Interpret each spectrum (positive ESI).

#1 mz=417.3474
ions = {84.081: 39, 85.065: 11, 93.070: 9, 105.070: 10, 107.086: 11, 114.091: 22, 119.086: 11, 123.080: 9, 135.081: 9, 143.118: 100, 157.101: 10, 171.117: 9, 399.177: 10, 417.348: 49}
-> Candidate ion formulas, none certain: C26H45N2O2+ (score 0.72, explains 92%). The first would be C26H44N2O2 as [M+H]+. Assuming C26H45N2O2+: assigned ions: 171.117 C13H15+, 157.101 C12H13+, 143.118 C7H15N2O+, 135.081 C9H11O+, 123.080 C8H11O+, 119.086 C9H11+, 114.091 C6H12NO+, 107.086 C8H11+, 105.070 C8H9+, 93.070 C7H9+, 85.065 C5H9O+, 84.081 C5H10N+. RT 447 s.

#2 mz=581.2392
ions = {212.108: (9, "C14H14NO+"), 239.118: (13, "C15H15N2O+"), 241.134: (27, "C15H17N2O+"), 254.104: (13, "C15H14N2O2+•"), 267.113: (100, "C16H15N2O2+"), 284.116: 4, 285.123: (33, "C16H17N2O3+"), 581.233: (16, "C33H33N4O6+ precursor")}
-> Ion formula probably C33H33N4O6+. RT 486 s.

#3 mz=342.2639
ions = {85.029: (100, "C4H5O2+"), 95.086: (11, "C7H11+"), 185.132: (9, "C14H17+ (C5H19NO4 lost)"), 229.159: (8, "C16H21O+ (C3H15NO3 lost)"), 247.134: 9, 261.184: (8, "C17H25O2+ (C2H11NO2 lost)"), 283.191: (10, "C16H27O4+ (C3H9N lost)"), 289.179: 17, 293.138: 9, 307.153: 17, 307.190: 20, 325.164: 11, 325.201: 8, 342.264: (59, "C19H36NO4+ precursor")}
-> Ion formula probably C19H36NO4+. Class: Fatty Acyls. RT 492 s.

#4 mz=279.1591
ions = {119.086: (17, "C9H11+ (C7H12O4 lost)"), 121.101: (17, "C9H13+ (C7H10O4 lost)"), 149.024: (28, "C8H5O3+ (C8H18O lost)"), 173.132: (14, "C13H17+ (C3H6O4 lost)"), 201.127: (15, "C14H17O+ (C2H6O3 lost)"), 215.143: (16, "C15H19O+ (CH2O2 + H2O lost)"), 219.057: 100, 219.138: (19, "C14H19O2+ (C2H4O2 lost)"), 233.154: (27, "C15H21O2+ (CH2O2 lost)"), 243.138: (18, "C16H19O2+ (2 H2O lost)"), 247.133: (14, "C15H19O3+ (CH4O lost)"), 261.149: (50, "C16H21O3+ (H2O lost)"), 261.185: 16, 279.159: (45, "C16H23O4+ precursor")}
-> C16H23O4+; most likely C16H22O4 as [M+H]+. No structure assigned. RT 493 s.

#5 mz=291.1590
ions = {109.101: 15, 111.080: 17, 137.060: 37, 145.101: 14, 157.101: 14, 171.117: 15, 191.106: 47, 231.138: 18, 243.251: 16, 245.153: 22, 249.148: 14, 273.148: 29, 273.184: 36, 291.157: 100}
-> Losses from the precursor: H2O to 273.148, C2H2O to 249.148, CH2O2 to 245.153, C2H4O2 to 231.138. Small ions: 171.117 C13H15+, 157.101 C12H13+, 137.060 C8H9O2+, 111.080 C7H11O+, 109.101 C8H13+. RT 495 s.

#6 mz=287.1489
ions = {113.060: (100, "C6H9O2+ (C8H14O4 lost)"), 185.060: (4, "C12H9O2+ (C2H14O4 lost)"), 197.132: 24, 241.122: 4, 269.117: 6, 269.154: 6}
-> Tentatively C=C(C)C(=O)OCCOCCOCCOC(=O)C(=C)C (C14H22O6, [M+H]+). RT 517 s.
Structure candidates for C14H22O6 [M+H]+, most likely first: C=C(C)C(=O)OCCOCCOCCOC(=O)C(=C)C, p=51%; none of these, p=49%

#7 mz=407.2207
ions = {81.070: (6, "C6H9+"), 83.086: (7, "C6H11+"), 93.070: (6, "C7H9+"), 95.086: (8, "C7H11+"), 97.101: (14, "C7H13+"), 107.086: (9, "C8H11+"), 121.101: (8, "C9H13+"), 126.022: (14, "C2H8NO3S+"), 177.164: (11, "C13H21+"), 195.043: 36, 213.054: 100, 254.212: (70, "C15H28NO2+ (C3H7NO4S lost)"), 282.206: (44, "C16H28NO3+ (C2H7NO3S lost)"), 389.210: (53, "C18H33N2O5S+ (H2O lost)")}
-> Ion formula probably C18H35N2O6S+. RT 525 s.

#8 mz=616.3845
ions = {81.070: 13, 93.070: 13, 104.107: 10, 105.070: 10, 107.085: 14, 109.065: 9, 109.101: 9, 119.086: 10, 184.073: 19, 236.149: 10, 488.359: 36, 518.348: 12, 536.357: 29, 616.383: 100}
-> Candidate ion formulas, none certain: C35H54NO8+ (score 0.80, explains 100%). Assuming C35H54NO8+: main product ions: 536.357 C30H50NO7+, 518.348 C30H48NO6+, 236.149 C10H22NO5+, 119.086 C9H11+, 109.101 C8H13+, 109.065 C7H9O+, 107.085 C8H11+, 105.070 C8H9+, 104.107 C5H14NO+, 93.070 C7H9+, 81.070 C6H9+. RT 525 s.

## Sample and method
Source given for the study: Ocean Environmental Samples
MS platform: Q Exactive
Study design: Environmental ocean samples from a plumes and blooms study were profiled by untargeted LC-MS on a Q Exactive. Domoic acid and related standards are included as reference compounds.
Method: Q Exactive LC-MS
Title: 220420 PlumesBlooms EnvMetabOrbi
Accession: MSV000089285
